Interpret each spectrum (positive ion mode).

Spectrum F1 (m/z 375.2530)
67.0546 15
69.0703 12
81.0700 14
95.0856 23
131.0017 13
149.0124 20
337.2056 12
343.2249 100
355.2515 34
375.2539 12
Ion formula C23H35O4+; adduct and structure open. This scan alone may not settle the call. RT = 8.1 min

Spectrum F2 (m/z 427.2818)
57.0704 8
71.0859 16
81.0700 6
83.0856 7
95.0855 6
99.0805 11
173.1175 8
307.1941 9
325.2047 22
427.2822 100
Ion formula C25H40NaO4+; adduct and structure open. Another ion of the same compound would help confirm this. Estimated probability 0.97. RT = 8.2 min.
Fragment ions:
57.0704: C4H9+
71.0859: C5H11+
81.0700: C6H9+
83.0856: C6H11+
95.0855: C7H11+
99.0805: C6H11O+
173.1175: C9H17O3+
427.2822: C25H40NaO4+ precursor

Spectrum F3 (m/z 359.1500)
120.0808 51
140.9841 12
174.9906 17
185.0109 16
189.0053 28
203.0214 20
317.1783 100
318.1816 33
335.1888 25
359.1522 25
Likely metal adduct ion. This scan alone may not settle the call. Estimated probability 0.79. RT = 8.1 min

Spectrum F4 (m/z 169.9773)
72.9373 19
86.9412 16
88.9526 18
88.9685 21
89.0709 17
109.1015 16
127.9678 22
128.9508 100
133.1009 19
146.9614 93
Likely inorganic or metal-containing ion. Estimated probability 0.80. RT = 8.1 min

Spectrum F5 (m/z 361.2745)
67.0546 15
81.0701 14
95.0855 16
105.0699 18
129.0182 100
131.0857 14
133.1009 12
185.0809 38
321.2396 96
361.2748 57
Ion formula C23H37O3+; adduct and structure open. RT = 8.0 min

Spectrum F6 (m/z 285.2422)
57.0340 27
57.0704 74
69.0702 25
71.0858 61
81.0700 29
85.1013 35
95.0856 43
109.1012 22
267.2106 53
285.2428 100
A weak lead: MG 14:0, C17H34O4, [M+H-H2O]+. Estimated probability 0.54. RT = 8.1 min.
Fragment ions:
57.0340: C3H5O+
57.0704: C4H9+
69.0702: C5H9+
71.0858: C5H11+
81.0700: C6H9+
85.1013: C6H13+
95.0856: C7H11+
109.1012: C8H13+
285.2428: C17H33O3+ precursor

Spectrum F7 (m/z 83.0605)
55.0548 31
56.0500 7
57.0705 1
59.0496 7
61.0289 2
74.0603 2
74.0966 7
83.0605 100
Ion C4H7N2+, likely [M+H]+ of C4H6N2; structure open. RT = 7.9 min

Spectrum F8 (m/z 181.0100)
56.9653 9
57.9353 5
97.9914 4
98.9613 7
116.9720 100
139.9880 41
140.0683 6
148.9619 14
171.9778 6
Likely inorganic or metal-containing ion. Estimated probability 0.80. RT = 7.9 min

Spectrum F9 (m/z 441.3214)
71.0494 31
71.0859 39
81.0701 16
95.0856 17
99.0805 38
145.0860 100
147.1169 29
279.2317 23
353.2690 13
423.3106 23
Tentative composition C25H45O6+. RT = 8.2 min.
Fragment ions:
71.0494: C4H7O+
71.0859: C5H11+
81.0701: C6H9+
95.0856: C7H11+
99.0805: C6H11O+
145.0860: C7H13O3+
147.1169: C11H15+
279.2317: C18H31O2+
353.2690: C21H37O4+
423.3106: C25H43O5+

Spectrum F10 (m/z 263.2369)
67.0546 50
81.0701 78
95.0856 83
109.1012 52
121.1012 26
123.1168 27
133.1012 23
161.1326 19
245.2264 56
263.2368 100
Ion formula C18H31O+; adduct and structure open. Estimated probability 1.00. RT = 8.0 min.
Fragment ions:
67.0546: C5H7+
81.0701: C6H9+
95.0856: C7H11+
109.1012: C8H13+
121.1012: C9H13+
123.1168: C9H15+
133.1012: C10H13+
161.1326: C12H17+
245.2264: C18H29+
263.2368: C18H31O+ precursor

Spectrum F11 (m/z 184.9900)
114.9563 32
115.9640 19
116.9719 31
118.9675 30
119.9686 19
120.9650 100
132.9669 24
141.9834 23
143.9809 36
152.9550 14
Likely inorganic or metal-containing ion. Estimated probability 0.80. RT = 8.0 min

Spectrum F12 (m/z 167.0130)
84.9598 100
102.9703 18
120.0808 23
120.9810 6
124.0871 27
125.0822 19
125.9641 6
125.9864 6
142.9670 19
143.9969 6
Probably not a sample metabolite as such: calcium adduct ion, CaC5H7N2O2+. Estimated probability 0.86. RT = 8.0 min

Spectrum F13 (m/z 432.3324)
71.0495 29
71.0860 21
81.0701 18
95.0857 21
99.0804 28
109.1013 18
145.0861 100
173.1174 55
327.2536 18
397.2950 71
Tentative composition C23H46NO6+. RT = 7.9 min.
Fragment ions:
71.0495: C4H7O+
71.0860: C5H11+
81.0701: C6H9+
95.0857: C7H11+
99.0804: C6H11O+
109.1013: C8H13+
145.0861: C7H13O3+
173.1174: C9H17O3+
327.2536: C19H35O4+
397.2950: C23H41O5+

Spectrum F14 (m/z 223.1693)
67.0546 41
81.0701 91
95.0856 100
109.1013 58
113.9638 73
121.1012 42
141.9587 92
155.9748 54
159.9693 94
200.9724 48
Ion C14H23O2+, likely [M+H]+ of C14H22O2; structure open. Estimated probability 0.76. RT = 8.2 min.
Fragment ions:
67.0546: C5H7+
81.0701: C6H9+
95.0856: C7H11+
109.1013: C8H13+
121.1012: C9H13+

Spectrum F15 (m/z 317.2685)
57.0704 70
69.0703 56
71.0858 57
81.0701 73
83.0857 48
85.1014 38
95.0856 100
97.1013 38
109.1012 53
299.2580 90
A weak lead: MG 15:0, C18H36O4, [M+H]+. Estimated probability 0.67. RT = 7.9 min.
Fragment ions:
57.0704: C4H9+
69.0703: C5H9+
71.0858: C5H11+
81.0701: C6H9+
83.0857: C6H11+
85.1014: C6H13+
95.0856: C7H11+
97.1013: C7H13+
109.1012: C8H13+
299.2580: C18H35O3+

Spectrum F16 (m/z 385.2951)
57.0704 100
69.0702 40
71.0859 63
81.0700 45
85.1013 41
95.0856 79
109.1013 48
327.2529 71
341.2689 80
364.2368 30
Tentative composition C22H41O5+. RT = 8.2 min.
Fragment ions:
57.0704: C4H9+
69.0702: C5H9+
71.0859: C5H11+
81.0700: C6H9+
85.1013: C6H13+
95.0856: C7H11+
109.1013: C8H13+
327.2529: C19H35O4+
341.2689: C20H37O4+

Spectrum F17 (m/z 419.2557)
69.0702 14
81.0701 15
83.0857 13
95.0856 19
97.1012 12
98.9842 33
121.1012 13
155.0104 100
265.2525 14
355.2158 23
[M+H]+ of C21H39O6P; a weak lead is CPA(18:1(9Z)/0:0), CCCCCCCCC=CCCCCCCCC(=O)OCC1COP(=O)(O)O1 or something close to it. Class: Glycerophospholipids. Estimated probability 0.50. RT = 7.9 min.
Fragment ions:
69.0702: C5H9+
81.0701: C6H9+
83.0857: C6H11+
95.0856: C7H11+
97.1012: C7H13+
98.9842: H4O4P+
121.1012: C9H13+
155.0104: C3H8O5P+
265.2525: C18H33O+

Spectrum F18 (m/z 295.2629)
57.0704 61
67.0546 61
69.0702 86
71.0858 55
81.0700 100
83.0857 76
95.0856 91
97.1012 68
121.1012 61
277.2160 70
A weak lead: FA 18:1;O methyl ester, C19H36O3, [M+H-H2O]+. Estimated probability 0.65. RT = 8.1 min.
Fragment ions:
57.0704: C4H9+
67.0546: C5H7+
69.0702: C5H9+
71.0858: C5H11+
81.0700: C6H9+
83.0857: C6H11+
95.0856: C7H11+
97.1012: C7H13+
121.1012: C9H13+

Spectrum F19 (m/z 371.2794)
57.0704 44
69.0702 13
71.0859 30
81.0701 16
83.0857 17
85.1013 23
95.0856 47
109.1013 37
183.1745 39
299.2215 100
Tentative composition C21H39O5+. RT = 7.9 min.
Fragment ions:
57.0704: C4H9+
69.0702: C5H9+
71.0859: C5H11+
81.0701: C6H9+
83.0857: C6H11+
85.1013: C6H13+
95.0856: C7H11+
109.1013: C8H13+
183.1745: C12H23O+
299.2215: C17H31O4+

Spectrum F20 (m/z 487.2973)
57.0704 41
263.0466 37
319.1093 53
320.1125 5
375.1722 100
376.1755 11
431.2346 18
[M+H]+ of C29H43O4P; best candidate, uncertain: CC(C)(C)c1cc2c(c(C(C)(C)C)c1)OP(=O)(O)Oc1c(cc(C(C)(C)C)cc1C(C)(C)C)C2. Estimated probability 0.53. RT = 8.2 min.
Fragment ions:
57.0704: C4H9+
263.0466: C13H12O4P+
319.1093: C17H20O4P+
375.1722: C21H28O4P+
431.2346: C25H36O4P+
Ranked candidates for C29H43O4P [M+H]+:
CC(C)(C)c1cc2c(c(C(C)(C)C)c1)OP(=O)(O)Oc1c(cc(C(C)(C)C)cc1C(C)(C)C)C2 53%
CC(C)(C)c1ccc2c(C(C)(C)C)c1Cc1c(C(C)(C)C)ccc(c1C(C)(C)C)OP(=O)(O)O2 4%
COP1(=O)Oc2c(cc(C(C)(C)C)cc2C(C)(C)C)-c2cc(C(C)(C)C)cc(C(C)(C)C)c2O1 4%
CC(C)(C)c1cc2c(c(C(C)(C)C)c1)Cc1c(cc(C(C)(C)C)cc1C(C)(C)C)OP(=O)(O)O2 4%
other 35%

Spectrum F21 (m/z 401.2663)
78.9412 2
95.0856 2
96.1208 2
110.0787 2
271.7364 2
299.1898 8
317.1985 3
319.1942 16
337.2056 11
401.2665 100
Ion formula C23H38NaO4+; adduct and structure open. Another ion of the same compound would help confirm this. RT = 8.1 min

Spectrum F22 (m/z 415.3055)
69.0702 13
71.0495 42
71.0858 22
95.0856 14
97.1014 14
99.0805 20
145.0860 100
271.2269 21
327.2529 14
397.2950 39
Tentative composition C23H43O6+. RT = 8.0 min.
Fragment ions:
69.0702: C5H9+
71.0495: C4H7O+
71.0858: C5H11+
95.0856: C7H11+
97.1014: C7H13+
99.0805: C6H11O+
145.0860: C7H13O3+
271.2269: C16H31O3+
327.2529: C19H35O4+
397.2950: C23H41O5+

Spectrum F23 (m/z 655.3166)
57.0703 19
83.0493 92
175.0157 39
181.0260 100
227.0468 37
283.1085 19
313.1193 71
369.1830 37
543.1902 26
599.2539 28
Candidate ion formulas, none certain: C40H44N2NaO5+ (98% of fragment height). Mass differences fit C4H8 to 599.2539. Fragments with one fitting formula: 83.0493 C5H7O+, 57.0703 C4H9+. RT = 8.2 min

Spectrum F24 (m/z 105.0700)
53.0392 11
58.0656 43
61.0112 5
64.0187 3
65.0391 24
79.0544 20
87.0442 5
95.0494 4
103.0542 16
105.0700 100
Ion formula C8H9+; adduct and structure open. This scan alone may not settle the call. RT = 8.0 min

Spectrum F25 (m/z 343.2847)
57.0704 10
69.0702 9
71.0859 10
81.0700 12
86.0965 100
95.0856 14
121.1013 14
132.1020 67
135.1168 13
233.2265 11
Fragments with one fitting formula: 135.1168 C10H15+, 132.1020 C6H14NO2+, 121.1013 C9H13+, 95.0856 C7H11+, 86.0965 C5H12N+, 81.0700 C6H9+, 71.0859 C5H11+, 69.0702 C5H9+, 57.0704 C4H9+. RT = 8.1 min

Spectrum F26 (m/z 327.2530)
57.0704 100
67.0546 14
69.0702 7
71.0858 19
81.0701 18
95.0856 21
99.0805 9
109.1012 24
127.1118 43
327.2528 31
Tentative composition C19H35O4+. RT = 8.1 min.
Fragment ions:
57.0704: C4H9+
67.0546: C5H7+
69.0702: C5H9+
71.0858: C5H11+
81.0701: C6H9+
95.0856: C7H11+
99.0805: C6H11O+
109.1012: C8H13+
127.1118: C8H15O+
327.2528: C19H35O4+ precursor

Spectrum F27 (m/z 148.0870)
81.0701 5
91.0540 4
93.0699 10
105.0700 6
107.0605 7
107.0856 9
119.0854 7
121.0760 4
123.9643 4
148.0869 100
Ion formula C8H10N3+; adduct and structure open. RT = 8.0 min

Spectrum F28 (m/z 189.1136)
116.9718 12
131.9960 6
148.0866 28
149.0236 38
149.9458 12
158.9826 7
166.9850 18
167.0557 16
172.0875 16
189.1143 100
Ion formula C10H13N4+; adduct and structure open. This scan alone may not settle the call. RT = 8.2 min

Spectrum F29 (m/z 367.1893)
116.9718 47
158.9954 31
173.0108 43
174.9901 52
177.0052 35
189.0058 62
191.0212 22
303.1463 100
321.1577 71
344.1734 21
Not annotated. RT = 8.1 min

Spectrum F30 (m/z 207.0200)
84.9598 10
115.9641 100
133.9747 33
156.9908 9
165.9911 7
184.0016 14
Likely inorganic or metal-containing ion. This scan alone may not settle the call. Estimated probability 0.78. RT = 8.2 min

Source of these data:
Source given for the study: food fermentation metagenome
Acquired on: Q Exactive
Preparation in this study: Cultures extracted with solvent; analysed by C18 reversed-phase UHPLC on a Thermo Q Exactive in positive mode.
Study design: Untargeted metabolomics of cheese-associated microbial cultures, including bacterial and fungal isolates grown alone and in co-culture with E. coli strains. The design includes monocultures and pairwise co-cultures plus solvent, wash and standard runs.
Method: C18 RP-UHPLC positive, Q Exactive
Data set: cheese cultures - Jan 2018
Tags: cheese, bacteria, fungi, untargeted
